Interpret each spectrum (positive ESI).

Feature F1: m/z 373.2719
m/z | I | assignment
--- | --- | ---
371.183 | 100 | 
355.261 | 97 | C24H35O2+ loss of H2O
145.103 | 89 | C11H13+
121.102 | 65 | C9H13+
266.191 | 65 | 
143.085 | 58 | C11H11+
171.118 | 58 | C13H15+
353.250 | 55 | 
229.158 | 52 | C16H21O+ loss of C8H16O2
133.102 | 52 | C10H13+
157.102 | 51 | C12H13+
147.117 | 50 | C11H15+
169.103 | 49 | 
247.172 | 46 | 
216.197 | 46 | 
185.137 | 45 | 
131.085 | 45 | C10H11+
199.148 | 45 | C15H19+ loss of C9H18O3
175.114 | 44 | 
255.208 | 43 | 
107.084 | 42 | C8H11+
95.087 | 41 | C7H11+
167.106 | 41 | C10H15O2+
289.181 | 40 | C18H25O3+ loss of C6H12
197.133 | 39 | C15H17+ loss of C9H20O3
268.202 | 39 | 
210.144 | 38 | 
267.197 | 38 | C16H27O3+ loss of C8H10
155.088 | 37 | 
173.135 | 36 | 
267.178 | 36 | 
187.144 | 35 | 
135.118 | 33 | C10H15+
301.223 | 33 | 
146.107 | 33 | 
181.119 | 33 | 
What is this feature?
Ion formula C24H37O3+; adduct and structure open. tR 2.2 min.

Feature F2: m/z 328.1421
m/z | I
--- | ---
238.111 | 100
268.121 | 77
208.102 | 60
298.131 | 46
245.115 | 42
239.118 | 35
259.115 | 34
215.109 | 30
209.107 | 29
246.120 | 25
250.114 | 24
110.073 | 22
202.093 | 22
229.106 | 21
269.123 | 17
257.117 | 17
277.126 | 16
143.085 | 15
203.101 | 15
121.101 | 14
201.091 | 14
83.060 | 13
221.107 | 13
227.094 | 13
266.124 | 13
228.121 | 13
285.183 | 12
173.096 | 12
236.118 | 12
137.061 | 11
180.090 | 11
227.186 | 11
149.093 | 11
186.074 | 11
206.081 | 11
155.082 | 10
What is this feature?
Losses from the precursor: CH2O to 298.131, C2H4O2 to 268.121. Low-mass fragments fit 121.101 C9H13+. Formula: undetermined. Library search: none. tR 2.6 min.

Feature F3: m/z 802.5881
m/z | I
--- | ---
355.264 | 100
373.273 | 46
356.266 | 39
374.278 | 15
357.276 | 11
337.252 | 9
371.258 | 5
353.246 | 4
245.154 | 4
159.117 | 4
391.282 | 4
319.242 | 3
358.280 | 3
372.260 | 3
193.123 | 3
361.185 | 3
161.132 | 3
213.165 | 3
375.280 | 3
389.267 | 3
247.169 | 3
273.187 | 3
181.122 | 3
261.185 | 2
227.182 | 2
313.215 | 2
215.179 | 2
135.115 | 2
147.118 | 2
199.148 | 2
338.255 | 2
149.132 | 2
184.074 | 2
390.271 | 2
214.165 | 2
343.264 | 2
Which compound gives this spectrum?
Ion formula probably C48H81O9+. What was isolated is the M+1 isotope of that ion. tR 2.7 min.

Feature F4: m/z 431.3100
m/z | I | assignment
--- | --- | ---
145.061 | 100 | C5H9N2O3+
165.090 | 46 | C10H13O2+
106.050 | 36 | C3H8NO3+
280.264 | 28 | C18H34NO+ loss of C4H9NO5
116.034 | 21 | C4H6NO3+
251.234 | 17 | 
163.072 | 15 | C5H11N2O4+
146.063 | 15 | 
121.095 | 15 | 
184.076 | 15 | C12H10NO+
95.086 | 13 | C7H11+
137.100 | 13 | 
233.228 | 13 | C17H29+ loss of C5H14N2O6
413.294 | 12 | 
166.097 | 11 | 
171.046 | 11 | 
298.276 | 11 | C18H36NO2+ loss of C4H7NO4
175.120 | 11 | 
83.049 | 10 | C5H7O+
269.194 | 10 | 
286.189 | 10 | 
135.117 | 10 | C10H15+
139.117 | 10 | 
199.173 | 10 | 
97.060 | 9 | 
159.942 | 9 | 
93.069 | 9 | C7H9+
123.105 | 9 | 
133.104 | 9 | 
91.062 | 9 | 
161.142 | 9 | 
395.294 | 9 | C22H39N2O4+ loss of 2 H2O
106.028 | 8 | C6H4NO+
116.093 | 8 | 
151.068 | 8 | 
326.264 | 8 | 
What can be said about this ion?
Ion C22H43N2O6+, likely [M+H]+ of C22H42N2O6; structure open. Likely class: Carboxylic acids and derivatives. This scan alone may not settle the call. tR 3.7 min.
Ranked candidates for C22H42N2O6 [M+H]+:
N-3-hydroxy-13-methyl-hexadecanoyl glycyl-serine, CC(C)CCCCCCCCCCCC(O)CC(=O)NCC(=O)NC(CO)C(=O)O 30%
CCCC(C)CCCCCCCCCC(O)CC(=O)NCC(=O)NC(CO)C(=O)O 6%
CCCCCCCCCCCCCCC(O)CC(=O)NCC(=O)NC(CO)C(=O)O (in silico) 6%
not listed 58%

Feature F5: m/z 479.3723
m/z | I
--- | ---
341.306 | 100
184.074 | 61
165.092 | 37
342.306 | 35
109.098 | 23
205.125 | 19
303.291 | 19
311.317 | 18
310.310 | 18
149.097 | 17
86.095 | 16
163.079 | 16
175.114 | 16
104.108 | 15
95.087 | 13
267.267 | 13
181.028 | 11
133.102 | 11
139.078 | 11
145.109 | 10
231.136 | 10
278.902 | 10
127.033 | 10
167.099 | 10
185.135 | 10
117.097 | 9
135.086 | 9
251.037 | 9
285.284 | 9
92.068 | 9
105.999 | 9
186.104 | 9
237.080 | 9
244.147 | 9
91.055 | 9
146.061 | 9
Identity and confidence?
Low-mass fragments fit 149.097 C10H13O+, 133.102 C10H13+, 104.108 C5H14NO+, 95.087 C7H11+, 91.055 C7H7+. Formula: undetermined. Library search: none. tR 4.1 min.

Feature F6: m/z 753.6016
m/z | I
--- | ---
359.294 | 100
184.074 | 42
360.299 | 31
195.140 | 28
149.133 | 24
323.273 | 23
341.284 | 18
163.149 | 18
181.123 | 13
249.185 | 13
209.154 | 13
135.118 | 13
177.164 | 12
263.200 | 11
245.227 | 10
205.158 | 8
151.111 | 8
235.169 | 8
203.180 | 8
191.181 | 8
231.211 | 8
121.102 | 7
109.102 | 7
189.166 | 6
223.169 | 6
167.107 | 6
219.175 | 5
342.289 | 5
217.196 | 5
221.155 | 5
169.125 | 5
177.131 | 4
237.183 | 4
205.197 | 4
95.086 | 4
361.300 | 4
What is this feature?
Low-mass fragments fit 163.149 C12H19+, 149.133 C11H17+, 135.118 C10H15+, 121.102 C9H13+, 109.102 C8H13+. Formula: undetermined. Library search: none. tR 4.2 min.

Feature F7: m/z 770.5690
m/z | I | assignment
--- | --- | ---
184.074 | 100 | C5H15NO4P+
185.075 | 11 | 
146.982 | 10 | 
585.502 | 6 | 
124.999 | 4 | 
98.985 | 3 | 
104.103 | 3 | 
205.053 | 3 | 
709.475 | 3 | 
339.284 | 3 | 
111.114 | 3 | 
184.025 | 3 | 
191.131 | 3 | 
184.108 | 2 | 
577.516 | 2 | 
86.098 | 2 | 
577.482 | 2 | 
723.481 | 2 | 
585.477 | 2 | 
126.003 | 2 | 
263.135 | 2 | 
563.495 | 2 | 
621.490 | 2 | 
709.431 | 2 | 
95.088 | 2 | 
239.236 | 2 | 
586.488 | 2 | 
767.541 | 2 | 
768.539 | 2 | 
157.119 | 2 | 
345.905 | 2 | 
414.261 | 2 | 
621.204 | 2 | 
627.548 | 2 | 
427.355 | 2 | 
751.543 | 2 | 
Which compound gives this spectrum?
Ion formula probably C43H81NO8P+. tR 5.9 min.

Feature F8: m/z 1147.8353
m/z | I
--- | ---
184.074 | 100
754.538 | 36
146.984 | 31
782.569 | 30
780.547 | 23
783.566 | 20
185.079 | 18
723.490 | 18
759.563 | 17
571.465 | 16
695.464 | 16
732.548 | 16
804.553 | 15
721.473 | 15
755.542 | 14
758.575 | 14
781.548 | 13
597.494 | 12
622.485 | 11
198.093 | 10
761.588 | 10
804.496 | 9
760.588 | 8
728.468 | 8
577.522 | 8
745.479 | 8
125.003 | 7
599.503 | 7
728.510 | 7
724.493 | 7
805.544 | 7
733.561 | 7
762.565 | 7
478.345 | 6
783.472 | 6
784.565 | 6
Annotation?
Formula: undetermined. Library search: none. tR 6.4 min.

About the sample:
Sample origin: Mus musculus
Acquired on: impact
Run details: material: feces; genotype: ApoE knockout
Data set: ApoE-Knockout Mice Hypoxia Antibiotics
Tags: Fecal, Mouse, Hypoxia
Repository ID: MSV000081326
